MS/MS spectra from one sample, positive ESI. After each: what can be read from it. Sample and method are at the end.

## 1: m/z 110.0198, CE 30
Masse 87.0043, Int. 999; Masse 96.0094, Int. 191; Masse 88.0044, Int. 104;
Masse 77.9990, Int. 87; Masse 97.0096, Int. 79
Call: Likely magnesium adduct ion: MgC2H4N3O+. A better scan would help confirm this. RT 12.9 min.

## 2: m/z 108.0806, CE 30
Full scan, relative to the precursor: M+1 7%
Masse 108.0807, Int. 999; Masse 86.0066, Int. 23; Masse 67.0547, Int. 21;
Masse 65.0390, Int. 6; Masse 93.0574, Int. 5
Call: Composition C7H10N+; not identified further. Likely class: Pyridines and derivatives. RT 12.8 min.
Peak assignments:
65.0390 C5H5+ (loss of C2H5N)
67.0547 C5H7+ (loss of C2H3N)
93.0574 C6H7N+•
108.0807 C7H10N+ precursor

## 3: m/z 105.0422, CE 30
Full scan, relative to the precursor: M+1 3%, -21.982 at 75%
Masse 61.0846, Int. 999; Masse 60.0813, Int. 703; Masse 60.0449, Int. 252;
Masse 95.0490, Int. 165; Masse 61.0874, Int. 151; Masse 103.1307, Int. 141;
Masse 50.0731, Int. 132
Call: By mass alone: 60.0449 C2H6NO+. RT 12.7 min.

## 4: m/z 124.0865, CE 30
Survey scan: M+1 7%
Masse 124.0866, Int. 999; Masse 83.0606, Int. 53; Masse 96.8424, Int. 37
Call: Composition C6H10N3+; not identified further. A better scan would help confirm this. RT 12.8 min.
Peak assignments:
83.0606 C4H7N2+ (loss of C2H3N)
124.0866 C6H10N3+ precursor

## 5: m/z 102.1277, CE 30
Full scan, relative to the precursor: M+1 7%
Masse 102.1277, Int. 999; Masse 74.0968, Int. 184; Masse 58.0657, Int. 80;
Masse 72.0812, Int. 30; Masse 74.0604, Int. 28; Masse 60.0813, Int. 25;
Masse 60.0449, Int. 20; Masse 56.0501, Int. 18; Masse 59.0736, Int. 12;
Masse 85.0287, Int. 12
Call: [M+H]+ of C6H15N, probably Triethylamine, CCN(CC)CC. RT 12.7 min.
Peak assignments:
58.0657 C3H8N+ (loss of C3H8)
60.0813 C3H10N+ (loss of C3H6)
72.0812 C4H10N+ (loss of C2H6)
74.0968 C4H12N+ (loss of C2H4)
102.1277 C6H16N+ precursor
Ranked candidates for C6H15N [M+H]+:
0.76 Triethylamine, CCN(CC)CC
0.24 other

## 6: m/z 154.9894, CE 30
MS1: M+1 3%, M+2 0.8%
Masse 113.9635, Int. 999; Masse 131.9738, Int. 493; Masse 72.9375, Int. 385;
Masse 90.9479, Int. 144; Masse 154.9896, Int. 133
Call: Likely inorganic or metal-containing ion. RT 12.7 min.

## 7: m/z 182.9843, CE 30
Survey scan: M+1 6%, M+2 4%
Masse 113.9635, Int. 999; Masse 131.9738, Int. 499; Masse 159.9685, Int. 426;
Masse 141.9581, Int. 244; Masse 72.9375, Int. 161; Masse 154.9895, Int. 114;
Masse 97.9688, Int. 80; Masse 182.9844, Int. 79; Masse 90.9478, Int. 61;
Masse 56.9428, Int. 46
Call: Likely inorganic or metal-containing ion. RT 12.7 min.

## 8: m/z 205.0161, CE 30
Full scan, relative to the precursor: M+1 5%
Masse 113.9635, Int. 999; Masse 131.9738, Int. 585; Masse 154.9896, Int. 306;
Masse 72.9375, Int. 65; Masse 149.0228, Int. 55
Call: Likely inorganic or metal-containing ion. RT 12.7 min.

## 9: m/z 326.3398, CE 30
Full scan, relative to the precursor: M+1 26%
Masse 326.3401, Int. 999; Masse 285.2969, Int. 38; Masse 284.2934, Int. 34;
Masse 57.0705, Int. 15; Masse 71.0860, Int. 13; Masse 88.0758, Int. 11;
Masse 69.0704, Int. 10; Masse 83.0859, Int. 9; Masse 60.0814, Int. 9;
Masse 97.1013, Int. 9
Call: Ion formula probably C21H44NO+. RT 12.9 min.
Peak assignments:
57.0705 C4H9+
60.0814 C3H10N+
69.0704 C5H9+
71.0860 C5H11+
83.0859 C6H11+
88.0758 C4H10NO+
97.1013 C7H13+
284.2934 C18H38NO+ (loss of C3H6)
326.3401 C21H44NO+ precursor

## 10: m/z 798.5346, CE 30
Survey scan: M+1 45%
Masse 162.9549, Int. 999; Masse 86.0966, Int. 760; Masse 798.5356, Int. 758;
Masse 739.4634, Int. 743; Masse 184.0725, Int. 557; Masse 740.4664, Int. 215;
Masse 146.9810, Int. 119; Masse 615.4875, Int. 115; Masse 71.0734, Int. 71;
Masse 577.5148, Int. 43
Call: Ion C42H82KNO8P+, likely [M+K]+ of C42H82NO8P; structure open. Likely class: Glycerophospholipids. RT 12.7 min.
Peak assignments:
86.0966 C5H12N+
162.9549 C2H5KO4P+
798.5356 C42H82KNO8P+ precursor

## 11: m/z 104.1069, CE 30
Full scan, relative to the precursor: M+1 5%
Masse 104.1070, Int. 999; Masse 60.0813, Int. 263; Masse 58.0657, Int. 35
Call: [M]+ of C5H14NO, probably Choline, C[N+](C)(C)CCO. A better scan would help confirm this. RT 12.7 min.
Peak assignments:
58.0657 C3H8N+ dimethyliminium
60.0813 C3H10N+ protonated trimethylamine
104.1070 C5H14NO+ precursor
Ranked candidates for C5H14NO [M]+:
0.87 Choline, C[N+](C)(C)CCO
0.13 other

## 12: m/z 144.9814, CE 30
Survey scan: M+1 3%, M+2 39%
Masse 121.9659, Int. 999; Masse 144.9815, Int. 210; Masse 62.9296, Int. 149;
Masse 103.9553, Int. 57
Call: Likely inorganic or metal-containing ion. RT 12.7 min.

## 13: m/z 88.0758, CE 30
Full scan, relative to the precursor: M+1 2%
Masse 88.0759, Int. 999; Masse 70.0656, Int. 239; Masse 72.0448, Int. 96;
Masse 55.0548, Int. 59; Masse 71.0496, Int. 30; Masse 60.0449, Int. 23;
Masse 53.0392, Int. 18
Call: Ion C4H10NO+, likely [M+H]+ of C4H9NO; structure open. RT 12.8 min.
Peak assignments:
53.0392 C4H5+ (loss of H2O + NH3)
60.0449 C2H6NO+ (loss of C2H4)
70.0656 C4H8N+ (loss of H2O)
71.0496 C4H7O+ (loss of NH3)
72.0448 C3H6NO+ (loss of CH4)
88.0759 C4H10NO+ precursor

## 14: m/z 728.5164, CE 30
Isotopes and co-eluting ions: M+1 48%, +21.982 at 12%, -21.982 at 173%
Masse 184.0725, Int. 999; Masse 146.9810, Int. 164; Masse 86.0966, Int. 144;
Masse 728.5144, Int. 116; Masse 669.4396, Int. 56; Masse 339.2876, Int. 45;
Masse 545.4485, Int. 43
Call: Ion formula probably C38H76NNaO8P+. RT 12.8 min.
Peak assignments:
86.0966 C5H12N+
146.9810 C2H5NaO4P+
728.5144 C38H76NNaO8P+ precursor

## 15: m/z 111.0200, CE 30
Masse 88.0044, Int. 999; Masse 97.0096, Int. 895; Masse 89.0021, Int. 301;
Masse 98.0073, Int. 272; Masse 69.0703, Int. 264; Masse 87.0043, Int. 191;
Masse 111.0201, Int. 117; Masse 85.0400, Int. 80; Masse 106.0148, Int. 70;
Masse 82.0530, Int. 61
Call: No annotation. RT 12.9 min.

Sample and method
Species: Homo sapiens
Sample: time: 72 h pyruvate deprivation; treatment: nicotinamide 10 mM for 6 h, then pyruvate deprivation; method: positive mode, HSS T3 reversed phase; material: colorectal cancer cells; genotype: SIRT3 knockdown (shSIRT3); strain: RKO
Data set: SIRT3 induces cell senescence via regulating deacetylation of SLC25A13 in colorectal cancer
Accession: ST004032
